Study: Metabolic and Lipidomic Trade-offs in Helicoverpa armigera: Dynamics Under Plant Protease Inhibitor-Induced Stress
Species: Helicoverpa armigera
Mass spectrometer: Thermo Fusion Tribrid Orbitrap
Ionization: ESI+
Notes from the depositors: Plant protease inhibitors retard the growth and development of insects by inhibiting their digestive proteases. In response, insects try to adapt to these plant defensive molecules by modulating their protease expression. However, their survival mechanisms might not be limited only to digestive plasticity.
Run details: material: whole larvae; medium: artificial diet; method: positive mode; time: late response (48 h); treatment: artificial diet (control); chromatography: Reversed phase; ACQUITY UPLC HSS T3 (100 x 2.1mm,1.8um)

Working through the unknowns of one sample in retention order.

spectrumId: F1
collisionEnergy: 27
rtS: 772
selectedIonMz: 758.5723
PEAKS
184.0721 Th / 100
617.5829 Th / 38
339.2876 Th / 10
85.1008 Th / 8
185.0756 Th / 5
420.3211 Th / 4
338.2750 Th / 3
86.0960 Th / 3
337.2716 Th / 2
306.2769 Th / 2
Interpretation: Ion C42H81NO8P+, likely [M+H]+ of C42H80NO8P; structure open. Likely class: Glycerophospholipids. This scan alone may not settle the call. Estimated probability 0.87. The spectrum may be mixed.
Assigned peaks: 85.1008 C6H13+ | 184.0721 C5H15NO4P+ | 339.2876 C21H39O3+ | 617.5829 C41H77O3+

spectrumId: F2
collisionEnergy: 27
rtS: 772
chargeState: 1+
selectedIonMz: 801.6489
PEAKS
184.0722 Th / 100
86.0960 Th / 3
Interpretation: Tentative composition C45H90N2O7P+. Another ion of the same compound would help confirm this. Estimated probability 0.80.
Assigned peaks: 184.0722 C5H15NO4P+

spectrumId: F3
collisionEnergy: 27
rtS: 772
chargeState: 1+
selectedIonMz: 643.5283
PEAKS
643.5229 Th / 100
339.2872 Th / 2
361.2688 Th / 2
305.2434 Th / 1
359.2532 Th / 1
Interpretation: Ion C39H72NaO5+, likely [M+Na]+ of C39H72O5; structure open. Likely class: Glycerolipids. Estimated probability 0.98.
Assigned peaks: 305.2434 C18H34NaO2+ | 339.2872 C21H39O3+ | 359.2532 C21H36NaO3+ | 361.2688 C21H38NaO3+ | 643.5229 C39H72NaO5+ precursor

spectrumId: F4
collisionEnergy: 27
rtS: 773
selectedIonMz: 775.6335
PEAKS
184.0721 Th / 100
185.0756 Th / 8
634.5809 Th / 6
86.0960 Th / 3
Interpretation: Probably SM 38:1;O3, C43H88N2O7P, as [M]+. Estimated probability 0.85.
Assigned peaks: 184.0721 C5H15NO4P+

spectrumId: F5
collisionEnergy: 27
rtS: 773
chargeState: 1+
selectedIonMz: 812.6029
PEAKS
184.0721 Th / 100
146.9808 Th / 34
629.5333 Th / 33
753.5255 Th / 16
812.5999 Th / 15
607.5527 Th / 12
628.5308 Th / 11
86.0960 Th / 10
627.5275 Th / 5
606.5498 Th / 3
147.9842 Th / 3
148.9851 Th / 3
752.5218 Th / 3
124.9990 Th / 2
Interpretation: Mass differences fit C3H9N to 753.5255. Small ions: 86.0960 C5H12N+. No formula scored well. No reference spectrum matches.

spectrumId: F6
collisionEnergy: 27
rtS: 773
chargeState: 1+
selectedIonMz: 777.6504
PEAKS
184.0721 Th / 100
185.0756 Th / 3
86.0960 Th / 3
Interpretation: Probably PC O-35:1, C43H86NO7P, as [M+NH4]+. Estimated probability 0.72.
Assigned peaks: 184.0721 C5H15NO4P+

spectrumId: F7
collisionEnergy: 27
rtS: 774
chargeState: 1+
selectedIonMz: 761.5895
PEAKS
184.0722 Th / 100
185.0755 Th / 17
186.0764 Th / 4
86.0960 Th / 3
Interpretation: Probably PC 34:1, C42H82NO8P, as [M+H]+. The selected precursor is its M+1 isotope peak. Estimated probability 0.87.

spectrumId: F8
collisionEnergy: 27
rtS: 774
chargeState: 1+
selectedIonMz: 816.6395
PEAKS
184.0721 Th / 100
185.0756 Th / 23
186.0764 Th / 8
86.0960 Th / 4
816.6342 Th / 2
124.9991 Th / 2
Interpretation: Probably PC 38:2, C46H88NO8P, as [M+H]+. The selected precursor is its M+2 isotope peak. Estimated probability 0.86.

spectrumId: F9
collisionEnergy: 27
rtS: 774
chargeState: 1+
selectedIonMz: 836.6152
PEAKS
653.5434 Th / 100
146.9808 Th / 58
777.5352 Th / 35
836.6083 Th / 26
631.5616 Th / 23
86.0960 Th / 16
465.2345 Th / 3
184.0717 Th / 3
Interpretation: Probably PC 38:2, C46H88NO8P, as [M+Na]+. Another ion of the same compound would help confirm this. Estimated probability 0.86.
Assigned peaks: 86.0960 C5H12N+ | 146.9808 C2H5NaO4P+ | 777.5352 C43H79NaO8P+ (C3H9N lost) | 836.6083 C46H88NNaO8P+ precursor

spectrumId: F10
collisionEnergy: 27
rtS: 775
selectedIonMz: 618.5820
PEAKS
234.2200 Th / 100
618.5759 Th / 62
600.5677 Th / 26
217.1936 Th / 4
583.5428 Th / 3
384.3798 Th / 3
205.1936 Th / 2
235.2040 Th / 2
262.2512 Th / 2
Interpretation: Tentatively the lipid Cer 40:3;O2 (C40H75NO3, [M+H]+). Estimated probability 0.60.
Assigned peaks: 217.1936 C16H25+ | 234.2200 C16H28N+ | 600.5677 C40H74NO2+ (H2O lost) | 618.5759 C40H76NO3+ precursor

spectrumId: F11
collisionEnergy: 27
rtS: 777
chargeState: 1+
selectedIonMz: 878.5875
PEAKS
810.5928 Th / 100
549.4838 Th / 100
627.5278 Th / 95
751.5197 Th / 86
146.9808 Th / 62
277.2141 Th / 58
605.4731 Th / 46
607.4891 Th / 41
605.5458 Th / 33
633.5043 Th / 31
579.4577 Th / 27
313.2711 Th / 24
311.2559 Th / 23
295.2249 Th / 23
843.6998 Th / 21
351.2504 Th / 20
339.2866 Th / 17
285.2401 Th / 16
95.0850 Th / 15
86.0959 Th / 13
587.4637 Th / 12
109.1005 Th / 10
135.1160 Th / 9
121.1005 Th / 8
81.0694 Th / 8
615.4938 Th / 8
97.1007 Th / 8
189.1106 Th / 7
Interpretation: Small ions: 135.1160 C10H15+, 121.1005 C9H13+, 109.1005 C8H13+, 97.1007 C7H13+, 95.0850 C7H11+, 86.0959 C5H12N+, 81.0694 C6H9+. No formula scored well. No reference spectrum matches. The spectrum may be mixed.

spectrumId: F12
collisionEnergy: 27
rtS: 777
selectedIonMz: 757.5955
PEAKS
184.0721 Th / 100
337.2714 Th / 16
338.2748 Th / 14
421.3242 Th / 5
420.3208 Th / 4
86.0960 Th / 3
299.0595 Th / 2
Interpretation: Ion formula C43H83NO7P+; adduct and structure open. Likely class: Glycerophospholipids. The selected precursor is its M+1 isotope peak. Estimated probability 0.94. The spectrum may be mixed.

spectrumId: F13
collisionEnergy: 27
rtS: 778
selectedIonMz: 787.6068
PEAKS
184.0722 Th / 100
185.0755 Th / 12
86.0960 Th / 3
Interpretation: Tentative composition C44H85NO8P+. The selected precursor is its M+1 isotope peak. Estimated probability 0.72.

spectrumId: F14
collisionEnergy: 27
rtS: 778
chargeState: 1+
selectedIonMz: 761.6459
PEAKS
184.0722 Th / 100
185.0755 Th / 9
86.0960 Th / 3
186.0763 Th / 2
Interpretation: Probably SM 38:1;O2, C43H87N2O6P, as [M+H]+. The selected precursor is its M+2 isotope peak. Estimated probability 0.87.

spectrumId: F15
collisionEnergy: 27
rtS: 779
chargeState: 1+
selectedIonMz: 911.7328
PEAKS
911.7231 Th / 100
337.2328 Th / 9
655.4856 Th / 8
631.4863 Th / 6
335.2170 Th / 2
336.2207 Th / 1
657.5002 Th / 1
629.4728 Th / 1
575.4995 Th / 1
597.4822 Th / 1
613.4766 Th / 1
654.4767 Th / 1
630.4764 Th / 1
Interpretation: Tentative composition C55H100NaO8+.
Assigned peaks: 335.2170 C18H32NaO4+ | 337.2328 C18H34NaO4+ | 631.4863 C37H68NaO6+ | 655.4856 C39H68NaO6+ | 657.5002 C39H70NaO6+ | 911.7231 C55H100NaO8+ precursor

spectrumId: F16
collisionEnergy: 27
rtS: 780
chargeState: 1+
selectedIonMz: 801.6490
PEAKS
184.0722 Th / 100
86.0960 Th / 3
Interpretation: Tentatively the lipid PC O-35:1 (C43H86NO7P, [M+CH3CN+H]+). Another ion of the same compound would help confirm this. Estimated probability 0.50.
Assigned peaks: 184.0722 C5H15NO4P+

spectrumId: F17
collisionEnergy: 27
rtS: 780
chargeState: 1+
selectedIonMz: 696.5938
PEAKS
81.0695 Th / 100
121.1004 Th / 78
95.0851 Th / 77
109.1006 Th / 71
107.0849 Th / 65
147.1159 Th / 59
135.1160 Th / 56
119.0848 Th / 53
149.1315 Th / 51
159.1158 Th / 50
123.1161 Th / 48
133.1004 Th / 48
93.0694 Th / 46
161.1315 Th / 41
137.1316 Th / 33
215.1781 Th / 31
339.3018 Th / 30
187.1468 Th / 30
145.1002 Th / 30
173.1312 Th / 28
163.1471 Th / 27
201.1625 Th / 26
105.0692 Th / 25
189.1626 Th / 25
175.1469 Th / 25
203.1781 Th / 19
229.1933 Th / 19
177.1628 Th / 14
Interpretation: Ranked ion formulas (unconfirmed): C45H78NO4+, score 0.89. If right, neutral C45H74O4, [M+NH4]+. If C45H78NO4+: main product ions: 339.3018 C25H39+, 229.1933 C17H25+, 215.1781 C16H23+, 203.1781 C15H23+, 201.1625 C15H21+, 189.1626 C14H21+, 187.1468 C14H19+, 177.1628 C13H21+, 175.1469 C13H19+, 173.1312 C13H17+, 163.1471 C12H19+, 161.1315 C12H17+, 159.1158 C12H15+, 149.1315 C11H17+, 147.1159 C11H15+, 145.1002 C11H13+, 137.1316 C10H17+, 135.1160 C10H15+, 133.1004 C10H13+, 123.1161 C9H15+, 121.1004 C9H13+, 119.0848 C9H11+, 109.1006 C8H13+, 107.0849 C8H11+, 105.0692 C8H9+, 95.0851 C7H11+, 93.0694 C7H9+, 81.0695 C6H9+. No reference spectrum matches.

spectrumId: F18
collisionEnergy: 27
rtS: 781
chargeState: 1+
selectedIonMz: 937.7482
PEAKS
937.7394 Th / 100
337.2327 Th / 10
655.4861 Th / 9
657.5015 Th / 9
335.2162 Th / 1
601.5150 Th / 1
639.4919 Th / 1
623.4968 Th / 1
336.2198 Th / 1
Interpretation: Tentative composition C57H102NaO8+.
Assigned peaks: 335.2162 C18H32NaO4+ | 337.2327 C18H34NaO4+ | 623.4968 C39H68NaO4+ | 655.4861 C39H68NaO6+ | 657.5015 C39H70NaO6+ | 937.7394 C57H102NaO8+ precursor

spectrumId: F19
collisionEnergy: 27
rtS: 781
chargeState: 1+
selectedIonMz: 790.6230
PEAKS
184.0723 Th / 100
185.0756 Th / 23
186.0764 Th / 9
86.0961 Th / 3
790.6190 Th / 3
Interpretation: Probably PC 36:1, C44H86NO8P, as [M+H]+. The selected precursor is its M+2 isotope peak. Estimated probability 0.88.
